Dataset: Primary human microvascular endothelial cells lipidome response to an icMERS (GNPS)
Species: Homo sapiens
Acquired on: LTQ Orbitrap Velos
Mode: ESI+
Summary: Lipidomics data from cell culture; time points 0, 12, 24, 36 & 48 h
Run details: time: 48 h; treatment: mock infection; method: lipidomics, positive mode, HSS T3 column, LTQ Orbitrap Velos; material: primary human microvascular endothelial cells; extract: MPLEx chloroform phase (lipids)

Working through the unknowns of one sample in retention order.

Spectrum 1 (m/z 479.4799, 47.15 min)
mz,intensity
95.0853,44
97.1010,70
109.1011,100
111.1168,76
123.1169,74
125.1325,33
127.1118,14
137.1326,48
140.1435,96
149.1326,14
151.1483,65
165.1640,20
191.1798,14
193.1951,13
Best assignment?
Fragments with one fitting formula: 165.1640 C12H21+, 151.1483 C11H19+, 149.1326 C11H17+, 140.1435 C9H18N+, 137.1326 C10H17+, 125.1325 C9H17+, 123.1169 C9H15+, 111.1168 C8H15+, 109.1011 C8H13+, 97.1010 C7H13+, 95.0853 C7H11+. Formula: undetermined. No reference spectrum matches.

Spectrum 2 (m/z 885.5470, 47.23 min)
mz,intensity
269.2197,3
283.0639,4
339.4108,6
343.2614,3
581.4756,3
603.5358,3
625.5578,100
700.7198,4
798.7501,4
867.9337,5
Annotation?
Likely formula C47H81O13P ([M+H]+, ion C47H82O13P+). A better scan would help confirm this.
Peak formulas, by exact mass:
- m/z 625.5578 C42H73O3+

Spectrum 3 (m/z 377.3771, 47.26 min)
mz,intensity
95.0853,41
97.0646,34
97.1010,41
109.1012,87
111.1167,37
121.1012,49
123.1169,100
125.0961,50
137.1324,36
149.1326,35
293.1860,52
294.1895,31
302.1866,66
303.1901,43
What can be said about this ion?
Best ion formula, uncertain: C26H49O+.
Peak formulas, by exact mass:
- m/z 149.1326 C11H17+
- m/z 137.1324 C10H17+
- m/z 125.0961 C8H13O+
- m/z 123.1169 C9H15+
- m/z 121.1012 C9H13+
- m/z 111.1167 C8H15+
- m/z 109.1012 C8H13+
- m/z 97.1010 C7H13+
- m/z 97.0646 C6H9O+
- m/z 95.0853 C7H11+

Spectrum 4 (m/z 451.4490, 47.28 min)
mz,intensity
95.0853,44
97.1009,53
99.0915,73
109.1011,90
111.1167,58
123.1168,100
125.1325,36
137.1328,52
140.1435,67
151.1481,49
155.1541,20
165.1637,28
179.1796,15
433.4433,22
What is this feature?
Fragments with one fitting formula: 165.1637 C12H21+, 155.1541 C9H19N2+, 151.1481 C11H19+, 140.1435 C9H18N+, 137.1328 C10H17+, 125.1325 C9H17+, 123.1168 C9H15+, 111.1167 C8H15+, 109.1011 C8H13+, 99.0915 C5H11N2+, 97.1009 C7H13+, 95.0853 C7H11+. Formula: undetermined. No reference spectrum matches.

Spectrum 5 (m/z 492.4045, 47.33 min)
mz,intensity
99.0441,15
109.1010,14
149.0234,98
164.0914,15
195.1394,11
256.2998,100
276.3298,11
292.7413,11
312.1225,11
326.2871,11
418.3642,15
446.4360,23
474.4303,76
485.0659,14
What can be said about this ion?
Best ion formula, uncertain: C30H54NO4+. A better scan would help confirm this.
Peak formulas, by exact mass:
- m/z 256.2998 C17H38N+
- m/z 164.0914 C6H14NO4+
- m/z 149.0234 C8H5O3+
- m/z 109.1010 C8H13+
- m/z 99.0441 C5H7O2+

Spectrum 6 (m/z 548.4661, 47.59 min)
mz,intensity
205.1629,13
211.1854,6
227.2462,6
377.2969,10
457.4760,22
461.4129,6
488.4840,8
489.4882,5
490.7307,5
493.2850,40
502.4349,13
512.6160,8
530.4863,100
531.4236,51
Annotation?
Best ion formula, uncertain: C34H62NO4+. A better scan would help confirm this. Much of the strong signal is not assigned to this ion.

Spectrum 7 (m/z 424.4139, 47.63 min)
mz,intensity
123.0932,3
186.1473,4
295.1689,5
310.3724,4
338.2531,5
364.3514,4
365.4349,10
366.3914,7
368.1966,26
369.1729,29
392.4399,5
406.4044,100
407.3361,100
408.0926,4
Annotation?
Best ion formula, uncertain: C27H54NO2+. Much of the strong signal is not assigned to this ion.

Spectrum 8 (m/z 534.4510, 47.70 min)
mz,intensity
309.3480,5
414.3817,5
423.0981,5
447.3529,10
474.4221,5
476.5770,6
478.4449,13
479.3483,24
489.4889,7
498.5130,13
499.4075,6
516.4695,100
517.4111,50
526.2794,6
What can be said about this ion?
Best ion formula, uncertain: C33H60NO4+. A better scan would help confirm this. Much of the strong signal is not assigned to this ion.

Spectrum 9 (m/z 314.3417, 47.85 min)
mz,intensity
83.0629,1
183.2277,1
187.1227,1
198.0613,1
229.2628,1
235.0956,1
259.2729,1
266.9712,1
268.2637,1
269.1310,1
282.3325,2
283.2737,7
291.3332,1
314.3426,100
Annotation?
Best ion formula, uncertain: C20H44NO+. A better scan would help confirm this.

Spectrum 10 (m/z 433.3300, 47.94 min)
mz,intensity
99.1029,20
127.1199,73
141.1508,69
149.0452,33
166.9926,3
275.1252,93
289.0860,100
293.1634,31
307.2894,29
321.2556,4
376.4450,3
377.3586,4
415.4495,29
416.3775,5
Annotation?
Best ion formula, uncertain: C27H45O4+. A better scan would help confirm this. Much of the strong signal is not assigned to this ion.

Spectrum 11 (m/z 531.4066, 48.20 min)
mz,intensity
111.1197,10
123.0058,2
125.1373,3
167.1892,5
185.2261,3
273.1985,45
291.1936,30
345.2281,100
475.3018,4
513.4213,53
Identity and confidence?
Best ion formula, uncertain: C30H59O5S+. A better scan would help confirm this. Much of the strong signal is not assigned to this ion.

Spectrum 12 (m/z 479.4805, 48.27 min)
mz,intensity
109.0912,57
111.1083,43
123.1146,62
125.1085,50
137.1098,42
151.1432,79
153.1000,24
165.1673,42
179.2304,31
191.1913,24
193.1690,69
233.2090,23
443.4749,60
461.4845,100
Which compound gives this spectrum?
Best ion formula, uncertain: C32H63O2+. A better scan would help confirm this. Much of the strong signal is not assigned to this ion.

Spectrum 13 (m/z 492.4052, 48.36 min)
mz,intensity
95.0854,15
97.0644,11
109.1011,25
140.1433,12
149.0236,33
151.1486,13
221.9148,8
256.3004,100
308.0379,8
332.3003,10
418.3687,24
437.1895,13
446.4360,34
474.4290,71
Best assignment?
Fragments with one fitting formula: 151.1486 C11H19+, 140.1433 C9H18N+, 109.1011 C8H13+, 95.0854 C7H11+. Formula: undetermined. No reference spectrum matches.

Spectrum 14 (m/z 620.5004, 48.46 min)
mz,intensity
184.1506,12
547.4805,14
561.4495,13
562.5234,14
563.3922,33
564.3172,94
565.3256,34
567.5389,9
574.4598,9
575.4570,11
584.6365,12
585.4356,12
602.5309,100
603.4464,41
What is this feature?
Composition C34H71NO6P+; not identified further. A better scan would help confirm this. Much of the strong signal is not assigned to this ion.

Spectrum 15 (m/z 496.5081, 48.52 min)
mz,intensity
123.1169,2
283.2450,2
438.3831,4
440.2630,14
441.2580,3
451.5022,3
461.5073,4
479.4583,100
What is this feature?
Best ion formula, uncertain: C32H66NO2+. A better scan would help confirm this. Much of the strong signal is not assigned to this ion.

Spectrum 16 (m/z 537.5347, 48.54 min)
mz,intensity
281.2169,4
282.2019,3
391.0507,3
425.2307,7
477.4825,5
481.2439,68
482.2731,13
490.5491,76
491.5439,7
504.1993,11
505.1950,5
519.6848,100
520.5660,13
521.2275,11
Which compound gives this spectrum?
Best ion formula, uncertain: C34H69N2O2+. A better scan would help confirm this. Much of the strong signal is not assigned to this ion.

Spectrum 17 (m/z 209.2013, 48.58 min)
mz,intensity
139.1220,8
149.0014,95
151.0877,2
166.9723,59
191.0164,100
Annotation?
Composition C13H25N2+; not identified further. A better scan would help confirm this. Much of the strong signal is not assigned to this ion.

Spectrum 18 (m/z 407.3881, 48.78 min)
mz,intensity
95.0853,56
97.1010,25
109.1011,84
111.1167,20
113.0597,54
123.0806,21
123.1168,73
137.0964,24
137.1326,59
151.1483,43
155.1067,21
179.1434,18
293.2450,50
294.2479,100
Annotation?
Likely formula C27H50O2 ([M+H]+, ion C27H51O2+).
Peak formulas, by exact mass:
- m/z 179.1434 C12H19O+
- m/z 155.1067 C9H15O2+
- m/z 151.1483 C11H19+
- m/z 137.1326 C10H17+
- m/z 137.0964 C9H13O+
- m/z 123.1168 C9H15+
- m/z 123.0806 C8H11O+
- m/z 113.0597 C6H9O2+
- m/z 111.1167 C8H15+
- m/z 109.1011 C8H13+
- m/z 97.1010 C7H13+
- m/z 95.0853 C7H11+
Ranked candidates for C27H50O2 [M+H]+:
- CCCCCCCCCCCCCCCCCCCCCCC1=CC(C)OC1=O (in silico), p=0.07
- other, p=0.93

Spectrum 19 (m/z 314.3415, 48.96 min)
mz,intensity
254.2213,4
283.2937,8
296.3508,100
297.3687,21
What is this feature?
Best ion formula, uncertain: C20H44NO+.

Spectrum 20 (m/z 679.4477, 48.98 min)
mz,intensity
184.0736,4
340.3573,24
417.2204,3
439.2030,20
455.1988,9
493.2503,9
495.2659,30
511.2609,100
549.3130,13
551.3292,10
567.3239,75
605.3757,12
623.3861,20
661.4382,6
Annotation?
Best ion formula, uncertain: C42H64O5P+.
Peak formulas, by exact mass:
- m/z 661.4382 C42H62O4P+ (H2O lost)
- m/z 623.3861 C38H56O5P+ (C4H8 lost)
- m/z 605.3757 C38H54O4P+ (C4H10O lost)
- m/z 567.3239 C34H48O5P+
- m/z 551.3292 C34H48O4P+
- m/z 549.3130 C34H46O4P+
- m/z 511.2609 C30H40O5P+
- m/z 495.2659 C30H40O4P+
- m/z 493.2503 C30H38O4P+
- m/z 455.1988 C26H32O5P+
- m/z 439.2030 C26H32O4P+
Ranked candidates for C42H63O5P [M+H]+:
- CC(C)(C)c1ccc(OP(=O)(Oc2ccc(C(C)(C)C)cc2C(C)(C)C)Oc2ccc(C(C)(C)CO)cc2C(C)(C)C)c(C(C)(C)C)c1 (in silico), p=0.14
- other, p=0.86

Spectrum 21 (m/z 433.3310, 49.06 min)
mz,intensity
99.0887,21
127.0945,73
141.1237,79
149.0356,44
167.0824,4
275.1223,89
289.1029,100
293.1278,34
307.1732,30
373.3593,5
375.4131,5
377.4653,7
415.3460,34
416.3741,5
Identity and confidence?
Best ion formula, uncertain: C27H45O4+. A better scan would help confirm this. Much of the strong signal is not assigned to this ion.

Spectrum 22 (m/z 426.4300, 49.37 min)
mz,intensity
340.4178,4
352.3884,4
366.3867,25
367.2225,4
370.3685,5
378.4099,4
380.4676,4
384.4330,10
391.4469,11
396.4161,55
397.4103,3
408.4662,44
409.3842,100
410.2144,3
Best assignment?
Composition C27H56NO2+; not identified further. A better scan would help confirm this. Much of the strong signal is not assigned to this ion.

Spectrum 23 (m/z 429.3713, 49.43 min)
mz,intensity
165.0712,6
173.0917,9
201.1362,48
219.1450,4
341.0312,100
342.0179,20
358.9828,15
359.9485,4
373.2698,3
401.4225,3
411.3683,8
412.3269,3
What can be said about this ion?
Reads as siloxane background ion. A better scan would help confirm this.

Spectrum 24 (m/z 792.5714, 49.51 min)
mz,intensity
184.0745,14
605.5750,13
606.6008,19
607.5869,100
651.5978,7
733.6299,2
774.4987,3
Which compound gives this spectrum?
Likely the lipid PS 36:0 (C42H82NO10P, [M+H]+). A better scan would help confirm this.

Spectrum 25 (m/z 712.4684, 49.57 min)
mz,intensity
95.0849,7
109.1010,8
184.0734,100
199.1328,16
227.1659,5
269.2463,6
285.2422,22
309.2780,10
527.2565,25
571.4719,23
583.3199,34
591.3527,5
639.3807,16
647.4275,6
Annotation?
Fragments with one fitting formula: 109.1010 C8H13+, 95.0849 C7H11+. Formula candidates: C42H67NO6P+ (91% of fragment height). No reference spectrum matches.

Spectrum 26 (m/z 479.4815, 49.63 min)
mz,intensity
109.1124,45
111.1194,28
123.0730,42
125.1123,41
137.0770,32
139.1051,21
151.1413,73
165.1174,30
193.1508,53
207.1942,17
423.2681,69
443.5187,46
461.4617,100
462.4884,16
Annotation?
Best ion formula, uncertain: C32H63O2+. A better scan would help confirm this. Much of the strong signal is not assigned to this ion.

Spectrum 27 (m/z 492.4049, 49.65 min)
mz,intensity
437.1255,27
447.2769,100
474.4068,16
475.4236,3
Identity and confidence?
Best ion formula, uncertain: C30H54NO4+. Another ion of the same compound would help confirm this. Much of the strong signal is not assigned to this ion.

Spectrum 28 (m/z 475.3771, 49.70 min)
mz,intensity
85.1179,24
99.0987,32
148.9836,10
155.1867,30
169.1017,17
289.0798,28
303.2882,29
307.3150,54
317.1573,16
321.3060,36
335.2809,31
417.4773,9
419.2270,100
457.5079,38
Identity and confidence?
Best ion formula, uncertain: C30H51O4+. A better scan would help confirm this. Much of the strong signal is not assigned to this ion.

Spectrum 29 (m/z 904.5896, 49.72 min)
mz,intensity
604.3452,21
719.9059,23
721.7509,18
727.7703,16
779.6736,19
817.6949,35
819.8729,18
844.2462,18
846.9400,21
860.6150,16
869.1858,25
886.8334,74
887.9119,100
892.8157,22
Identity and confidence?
Best ion formula, uncertain: C47H87NO13P+. Much of the strong signal is not assigned to this ion.
